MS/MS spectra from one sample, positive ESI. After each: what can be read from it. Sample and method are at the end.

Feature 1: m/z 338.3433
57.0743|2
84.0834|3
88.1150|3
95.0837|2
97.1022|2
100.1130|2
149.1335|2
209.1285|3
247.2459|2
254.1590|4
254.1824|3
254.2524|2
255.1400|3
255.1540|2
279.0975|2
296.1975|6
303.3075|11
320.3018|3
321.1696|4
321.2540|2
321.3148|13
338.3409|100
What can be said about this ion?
Best ion formula, uncertain: C22H44NO+. Eluted at 2.9 min.

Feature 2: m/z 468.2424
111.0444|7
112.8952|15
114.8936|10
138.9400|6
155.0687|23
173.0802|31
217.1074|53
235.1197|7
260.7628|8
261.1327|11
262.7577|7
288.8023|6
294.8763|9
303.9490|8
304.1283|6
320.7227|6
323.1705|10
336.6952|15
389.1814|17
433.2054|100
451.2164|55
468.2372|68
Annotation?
C20H38NO11+; most likely C20H34O11 as [M+NH4]+. No structure assigned. Likely class: Carboxylic acids and derivatives. Eluted at 0.4 min.
Structure candidates for C20H34O11 [M+NH4]+, most likely first: O=C(O)CCCCC(=O)OCCOCCOC(=O)CCCCC(=O)OCCOCCO (in silico) 0.11 | other 0.89
Annotated peaks: m/z 451.2164 C20H35O11+ (NH3 lost) | m/z 433.2054 C20H33O10+ (H2O + NH3 lost) | m/z 389.1814 C18H29O9+ (C2H9NO2 lost) | m/z 323.1705 C14H27O8+ (C6H11NO3 lost) | m/z 261.1327 C12H21O6+ | m/z 235.1197 C10H19O6+ | m/z 217.1074 C10H17O5+ | m/z 173.0802 C8H13O4+ | m/z 111.0444 C6H7O2+

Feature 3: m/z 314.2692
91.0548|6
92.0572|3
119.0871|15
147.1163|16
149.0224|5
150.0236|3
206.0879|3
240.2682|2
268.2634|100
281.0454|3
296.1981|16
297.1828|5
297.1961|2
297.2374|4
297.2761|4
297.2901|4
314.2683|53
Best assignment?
C18H36NO3+; most likely C18H35NO3 as [M+H]+. No structure assigned. Eluted at 2.2 min.
Annotated peaks: m/z 314.2683 C18H36NO3+ (precursor) | m/z 268.2634 C17H34NO+ (CH2O2 lost) | m/z 147.1163 C11H15+ (C7H21NO3 lost) | m/z 91.0548 C7H7+

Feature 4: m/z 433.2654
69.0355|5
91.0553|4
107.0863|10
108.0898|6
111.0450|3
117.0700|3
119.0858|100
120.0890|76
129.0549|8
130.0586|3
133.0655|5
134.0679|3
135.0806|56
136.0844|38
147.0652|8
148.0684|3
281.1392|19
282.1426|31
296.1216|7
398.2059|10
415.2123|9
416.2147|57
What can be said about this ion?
By mass alone: 119.0858 C9H11+, 107.0863 C8H11+. Eluted at 0.6 min.

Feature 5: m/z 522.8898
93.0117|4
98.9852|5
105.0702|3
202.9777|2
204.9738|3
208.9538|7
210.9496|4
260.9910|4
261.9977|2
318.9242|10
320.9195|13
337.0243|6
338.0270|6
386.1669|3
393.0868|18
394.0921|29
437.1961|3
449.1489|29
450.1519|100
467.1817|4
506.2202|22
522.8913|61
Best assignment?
Likely inorganic or metal-containing ion. A better scan would help confirm this. Eluted at 1.0 min.

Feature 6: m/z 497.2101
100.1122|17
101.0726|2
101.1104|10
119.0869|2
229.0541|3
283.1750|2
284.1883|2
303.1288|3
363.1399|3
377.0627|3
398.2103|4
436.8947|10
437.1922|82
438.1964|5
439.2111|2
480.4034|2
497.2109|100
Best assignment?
Formula candidates: C27H33N2O5S+ (62% of fragment height). Precursor loses C2H4O2 to 437.1922. By mass alone: 100.1122 C6H14N+. Eluted at 0.9 min.

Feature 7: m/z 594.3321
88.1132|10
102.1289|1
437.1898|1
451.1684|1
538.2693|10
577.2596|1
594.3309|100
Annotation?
Formula candidates: C24H52NO15+ (92% of fragment height). Precursor loses C4H8 to 538.2693. By mass alone: 102.1289 C6H16N+, 88.1132 C5H14N+. Eluted at 0.8 min.

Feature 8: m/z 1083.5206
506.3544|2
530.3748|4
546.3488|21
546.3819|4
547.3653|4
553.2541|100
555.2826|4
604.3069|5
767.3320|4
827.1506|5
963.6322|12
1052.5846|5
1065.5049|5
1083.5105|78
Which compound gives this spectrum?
Best ion formula, uncertain: C66H76NaO12+. This ion alone may not settle the call. Eluted at 2.2 min.

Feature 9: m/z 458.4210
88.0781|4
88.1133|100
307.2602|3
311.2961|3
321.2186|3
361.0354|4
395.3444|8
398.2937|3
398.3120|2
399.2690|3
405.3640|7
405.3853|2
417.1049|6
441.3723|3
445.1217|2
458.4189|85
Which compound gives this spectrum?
Formula candidates: C27H56NO4+ (37% of fragment height). By mass alone: 88.1133 C5H14N+. Eluted at 2.3 min.

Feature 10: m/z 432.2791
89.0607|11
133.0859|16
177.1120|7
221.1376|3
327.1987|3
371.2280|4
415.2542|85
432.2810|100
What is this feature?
Likely Nonaethylene glycol, OCCOCCOCCOCCOCCOCCOCCOCCOCCO (C18H38O10, [M+NH4]+). Likely class: Organooxygen compounds. Eluted at 0.4 min.
Structure candidates for C18H38O10 [M+NH4]+, most likely first: Nonaethylene glycol, OCCOCCOCCOCCOCCOCCOCCOCCOCCO 0.86 | other 0.14
Annotated peaks: m/z 432.2810 C18H42NO10+ (precursor) | m/z 415.2542 C18H39O10+ (NH3 lost) | m/z 371.2280 C16H35O9+ (piece *OCCOCCOCCOCCOCCOCCOCCOCCO) | m/z 177.1120 C8H17O4+ (piece *CCOCCOCCOCCO) | m/z 133.0859 C6H13O3+ (piece *CCOCCOCCO) | m/z 89.0607 C4H9O2+ (piece *CCOCCO)

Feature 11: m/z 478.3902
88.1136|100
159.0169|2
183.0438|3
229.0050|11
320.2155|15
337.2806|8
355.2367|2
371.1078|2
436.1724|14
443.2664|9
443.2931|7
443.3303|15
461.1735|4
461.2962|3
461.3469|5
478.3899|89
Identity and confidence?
Ion formula C29H52NO4+; adduct and structure open. A better scan would help confirm this. Eluted at 1.8 min.

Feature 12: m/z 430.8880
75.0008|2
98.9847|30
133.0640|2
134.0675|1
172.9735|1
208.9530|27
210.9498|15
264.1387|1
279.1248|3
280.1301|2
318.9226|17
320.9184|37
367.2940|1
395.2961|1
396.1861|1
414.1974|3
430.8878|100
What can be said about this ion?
Likely inorganic or metal-containing ion. Eluted at 0.8 min.

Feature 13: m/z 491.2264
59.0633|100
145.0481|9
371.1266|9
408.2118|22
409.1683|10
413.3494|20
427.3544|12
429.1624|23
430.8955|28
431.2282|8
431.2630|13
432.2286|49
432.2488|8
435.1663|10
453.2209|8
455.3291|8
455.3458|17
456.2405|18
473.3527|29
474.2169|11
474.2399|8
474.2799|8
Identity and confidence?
Precursor loses C4H8 to 435.1663. Eluted at 1.0 min.

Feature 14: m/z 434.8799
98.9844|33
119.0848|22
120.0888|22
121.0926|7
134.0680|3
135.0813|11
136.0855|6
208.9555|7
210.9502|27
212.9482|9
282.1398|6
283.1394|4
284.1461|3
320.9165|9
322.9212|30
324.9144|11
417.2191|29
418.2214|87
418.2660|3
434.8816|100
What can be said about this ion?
Likely inorganic or metal-containing ion. A better scan would help confirm this. Eluted at 0.9 min.

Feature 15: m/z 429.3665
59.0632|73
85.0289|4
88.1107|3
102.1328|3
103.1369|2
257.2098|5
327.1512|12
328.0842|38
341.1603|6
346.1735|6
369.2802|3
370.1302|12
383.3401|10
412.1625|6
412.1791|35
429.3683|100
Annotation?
Best ion formula, uncertain: C24H49N2O4+. This ion alone may not settle the call. Eluted at 2.3 min.

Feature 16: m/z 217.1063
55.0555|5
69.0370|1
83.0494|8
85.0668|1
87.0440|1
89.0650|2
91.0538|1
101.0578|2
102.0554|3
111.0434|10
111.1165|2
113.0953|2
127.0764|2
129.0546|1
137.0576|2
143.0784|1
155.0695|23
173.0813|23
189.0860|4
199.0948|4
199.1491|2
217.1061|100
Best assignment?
[M+H]+ of C10H16O5; best candidate, uncertain: Lactone G (AA-DEG), O=C1CCCCC(=O)OCCOCCO1. Eluted at 0.4 min.
Structure candidates, most likely first: Lactone G (AA-DEG), O=C1CCCCC(=O)OCCOCCO1 as [M+H]+ 0.63 | bis(2-hydroxyethyl) hexanedioate, O=C(CCCCC(=O)OCCO)OCCO as [M+H-H2O]+ 0.07 | 6-[2-(2-hydroxyethoxy)ethoxy]-6-oxohexanoic acid, O=C(O)CCCCC(=O)OCCOCCO as [M+H-H2O]+ 0.06 | other 0.24
Annotated peaks: m/z 217.1061 C10H17O5+ (precursor) | m/z 173.0813 C8H13O4+ (C2H4O lost) | m/z 155.0695 C8H11O3+ (C2H6O2 lost) | m/z 129.0546 C6H9O3+ (C4H8O2 lost) | m/z 127.0764 C7H11O2+ (C3H6O3 lost) | m/z 113.0953 C7H13O+ (C3H4O4 lost) | m/z 111.1165 C8H15+ (C2H2O5 lost) | m/z 111.0434 C6H7O2+ (C4H10O3 lost) | m/z 91.0538 C7H7+ (C3H10O5 lost) | m/z 87.0440 C4H7O2+ (C6H10O3 lost) | m/z 83.0494 C5H7O+ (C5H10O4 lost) | m/z 55.0555 C4H7+ (C6H10O5 lost)

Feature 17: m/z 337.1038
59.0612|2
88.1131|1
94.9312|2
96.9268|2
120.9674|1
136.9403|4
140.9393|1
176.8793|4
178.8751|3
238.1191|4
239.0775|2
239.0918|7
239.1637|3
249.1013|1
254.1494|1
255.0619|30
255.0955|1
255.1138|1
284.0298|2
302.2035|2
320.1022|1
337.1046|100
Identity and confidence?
Best ion formula, uncertain: C18H18NaO5+. Eluted at 0.4 min.
Annotated peaks: m/z 337.1046 C18H18NaO5+ (precursor) | m/z 255.0619 C13H12NaO4+ (C5H6O lost) | m/z 239.0918 C12H15O5+ (C6H3Na lost)

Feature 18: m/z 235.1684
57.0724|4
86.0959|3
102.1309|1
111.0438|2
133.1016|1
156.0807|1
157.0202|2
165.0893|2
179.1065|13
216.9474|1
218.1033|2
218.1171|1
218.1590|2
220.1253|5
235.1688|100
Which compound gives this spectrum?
Precursor loses C4H8 to 179.1065. By mass alone: 133.1016 C10H13+, 86.0959 C5H12N+. Commonly read as 86.0959 (leucine or isoleucine immonium), though other structures fit. Eluted at 1.2 min.

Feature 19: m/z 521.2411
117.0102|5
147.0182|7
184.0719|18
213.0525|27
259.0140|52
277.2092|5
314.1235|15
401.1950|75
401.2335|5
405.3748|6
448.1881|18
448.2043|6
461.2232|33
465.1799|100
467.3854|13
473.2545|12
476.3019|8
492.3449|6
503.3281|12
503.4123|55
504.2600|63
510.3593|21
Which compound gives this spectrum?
Precursor loses C4H8 to 465.1799, C2H4O2 to 461.2232. Eluted at 1.9 min.

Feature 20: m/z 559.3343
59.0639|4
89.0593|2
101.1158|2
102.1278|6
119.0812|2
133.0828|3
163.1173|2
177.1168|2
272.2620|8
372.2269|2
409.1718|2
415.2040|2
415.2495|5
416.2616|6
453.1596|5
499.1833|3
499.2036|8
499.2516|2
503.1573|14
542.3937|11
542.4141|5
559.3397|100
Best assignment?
By mass alone: 119.0812 C4H11N2O2+, 102.1278 C6H16N+, 89.0593 C4H9O2+. Eluted at 0.8 min.

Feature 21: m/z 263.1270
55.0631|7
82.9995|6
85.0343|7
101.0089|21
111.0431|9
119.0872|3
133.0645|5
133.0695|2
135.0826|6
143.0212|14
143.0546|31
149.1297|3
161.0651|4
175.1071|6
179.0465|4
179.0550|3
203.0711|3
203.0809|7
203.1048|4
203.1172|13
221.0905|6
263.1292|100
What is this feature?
Best ion formula, uncertain: C15H19O4+. The call may need more than this one scan. Eluted at 2.1 min.

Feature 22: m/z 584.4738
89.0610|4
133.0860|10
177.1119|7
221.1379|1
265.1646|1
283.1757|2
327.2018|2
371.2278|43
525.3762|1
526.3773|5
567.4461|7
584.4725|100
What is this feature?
[M+NH4]+ of C30H62O9; a weak lead is CCCCCCCCCCCCCCOCCOCCOCCOCCOCCOCCOCCOCCO or something close to it. Eluted at 2.2 min.
Structure candidates for C30H62O9 [M+NH4]+, most likely first: CCCCCCCCCCCCCCOCCOCCOCCOCCOCCOCCOCCOCCO 0.39 | CCCCCCCCCCCCC(C)OCCOCCOCCOCCOCCOCCOCCOCCO (in silico) 0.05 | other 0.56
Annotated peaks: m/z 584.4725 C30H66NO9+ (precursor) | m/z 567.4461 C30H63O9+ (NH3 lost) | m/z 371.2278 C16H35O9+ | m/z 327.2018 C14H31O8+ | m/z 177.1119 C8H17O4+ | m/z 133.0860 C6H13O3+ | m/z 89.0610 C4H9O2+

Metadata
Organism: Homo sapiens
Study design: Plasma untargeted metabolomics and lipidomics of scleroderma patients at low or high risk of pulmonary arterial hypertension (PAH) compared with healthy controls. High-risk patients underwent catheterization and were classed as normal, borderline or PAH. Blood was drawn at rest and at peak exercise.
Material: plasma
Treatment: rest
Method: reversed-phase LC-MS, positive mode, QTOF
Clinical group: scleroderma with PAH
Study: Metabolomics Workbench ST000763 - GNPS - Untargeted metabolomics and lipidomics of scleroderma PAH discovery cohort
